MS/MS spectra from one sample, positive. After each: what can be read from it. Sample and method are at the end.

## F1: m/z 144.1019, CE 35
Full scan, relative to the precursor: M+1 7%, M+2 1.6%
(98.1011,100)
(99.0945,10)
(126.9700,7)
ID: The ion is C7H14NO2+. Some main peaks are unassigned, so the spectrum may be mixed. Elutes at 7.2 min.

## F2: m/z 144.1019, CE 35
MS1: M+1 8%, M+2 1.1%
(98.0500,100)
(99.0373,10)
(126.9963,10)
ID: Best ion formula, uncertain: C7H14NO2+. Some main peaks are unassigned, so the spectrum may be mixed. Elutes at 7.3 min.

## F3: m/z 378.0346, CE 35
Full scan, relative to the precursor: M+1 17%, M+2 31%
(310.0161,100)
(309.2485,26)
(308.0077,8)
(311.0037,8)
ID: Reads as inorganic or metal-containing ion. This scan alone may not settle the call. Estimated probability 0.78. Elutes at 7.4 min.

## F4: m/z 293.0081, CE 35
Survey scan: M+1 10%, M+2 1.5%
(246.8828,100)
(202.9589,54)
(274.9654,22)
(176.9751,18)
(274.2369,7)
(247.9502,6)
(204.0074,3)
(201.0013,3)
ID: Reads as inorganic or metal-containing ion. Estimated probability 0.65. Elutes at 7.4 min.

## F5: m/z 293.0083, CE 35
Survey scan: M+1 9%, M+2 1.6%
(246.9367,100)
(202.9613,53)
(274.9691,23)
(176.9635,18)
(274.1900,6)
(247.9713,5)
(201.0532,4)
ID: Reads as inorganic or metal-containing ion. This scan alone may not settle the call. Estimated probability 0.78. Elutes at 7.4 min.

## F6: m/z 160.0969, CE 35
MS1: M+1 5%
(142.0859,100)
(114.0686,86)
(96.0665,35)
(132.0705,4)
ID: Best ion formula, uncertain: C7H14NO3+. Estimated probability 0.85. Elutes at 7.3 min.
Peaks:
  142.0859 = C7H12NO2+

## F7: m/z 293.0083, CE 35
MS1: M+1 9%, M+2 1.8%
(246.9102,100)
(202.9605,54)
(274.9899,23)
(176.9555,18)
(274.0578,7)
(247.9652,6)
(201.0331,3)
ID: Reads as inorganic or metal-containing ion. This scan alone may not settle the call. Estimated probability 0.78. Elutes at 7.3 min.

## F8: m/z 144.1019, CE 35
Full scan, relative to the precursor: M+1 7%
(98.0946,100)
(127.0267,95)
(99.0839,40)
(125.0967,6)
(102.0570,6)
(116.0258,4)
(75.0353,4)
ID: Best ion formula, uncertain: C7H14NO2+. Some main peaks are unassigned, so the spectrum may be mixed. Elutes at 7.4 min.

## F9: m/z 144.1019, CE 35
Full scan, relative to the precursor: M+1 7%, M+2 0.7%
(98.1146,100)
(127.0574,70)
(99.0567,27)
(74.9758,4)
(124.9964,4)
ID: Best ion formula, uncertain: C7H14NO2+. Some main peaks are unassigned, so the spectrum may be mixed. Elutes at 7.4 min.

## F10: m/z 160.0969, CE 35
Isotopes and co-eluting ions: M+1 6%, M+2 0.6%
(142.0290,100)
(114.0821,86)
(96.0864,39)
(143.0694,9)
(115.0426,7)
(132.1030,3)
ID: Best ion formula, uncertain: C7H14NO3+. Some main peaks are unassigned, so the spectrum may be mixed. Elutes at 7.2 min.

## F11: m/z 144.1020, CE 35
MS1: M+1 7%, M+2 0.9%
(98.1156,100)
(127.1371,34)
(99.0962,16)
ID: Best ion formula, uncertain: C7H14NO2+. Some main peaks are unassigned, so the spectrum may be mixed. Elutes at 7.3 min.

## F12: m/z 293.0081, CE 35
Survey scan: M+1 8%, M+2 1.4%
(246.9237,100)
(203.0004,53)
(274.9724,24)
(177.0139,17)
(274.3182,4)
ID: Reads as inorganic or metal-containing ion. Estimated probability 0.80. Elutes at 7.2 min.

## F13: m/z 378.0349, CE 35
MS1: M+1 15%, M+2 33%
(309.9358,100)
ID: Reads as inorganic or metal-containing ion. This scan alone may not settle the call. Estimated probability 0.78. Elutes at 7.4 min.

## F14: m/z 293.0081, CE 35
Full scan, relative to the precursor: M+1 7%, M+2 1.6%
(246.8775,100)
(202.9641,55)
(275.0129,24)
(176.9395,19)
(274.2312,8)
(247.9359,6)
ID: Reads as inorganic or metal-containing ion. Estimated probability 0.80. Elutes at 7.3 min.

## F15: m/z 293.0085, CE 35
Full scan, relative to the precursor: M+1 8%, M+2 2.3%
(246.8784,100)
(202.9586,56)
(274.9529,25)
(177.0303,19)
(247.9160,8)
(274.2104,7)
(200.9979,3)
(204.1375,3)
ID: Reads as inorganic or metal-containing ion. This scan alone may not settle the call. Estimated probability 0.78. Elutes at 7.3 min.

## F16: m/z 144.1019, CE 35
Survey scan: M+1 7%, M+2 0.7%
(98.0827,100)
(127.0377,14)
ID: Best ion formula, uncertain: C7H14NO2+. Some main peaks are unassigned, so the spectrum may be mixed. Elutes at 7.3 min.

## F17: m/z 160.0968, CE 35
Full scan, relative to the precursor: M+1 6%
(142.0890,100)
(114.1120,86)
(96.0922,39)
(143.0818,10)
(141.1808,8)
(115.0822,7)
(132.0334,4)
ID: Best ion formula, uncertain: C7H14NO3+. Elutes at 7.2 min.

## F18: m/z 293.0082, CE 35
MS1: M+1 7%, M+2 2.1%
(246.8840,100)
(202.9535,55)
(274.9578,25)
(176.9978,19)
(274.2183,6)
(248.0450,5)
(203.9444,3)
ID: Reads as inorganic or metal-containing ion. This scan alone may not settle the call. Estimated probability 0.78. Elutes at 7.4 min.

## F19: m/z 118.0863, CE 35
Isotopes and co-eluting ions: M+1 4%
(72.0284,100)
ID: Best ion formula, uncertain: C5H12NO2+. Some main peaks are unassigned, so the spectrum may be mixed. Elutes at 7.4 min.

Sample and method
Listed for the study as a whole: Jatropha curcas, blank sample
Mass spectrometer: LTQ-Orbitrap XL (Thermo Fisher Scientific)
Sample: tissue: fruit; organism: Jatropha curcas; dev stage: stage 1 (female flower-buds); isolate: KDRI2022_SE15_JC0001
Project: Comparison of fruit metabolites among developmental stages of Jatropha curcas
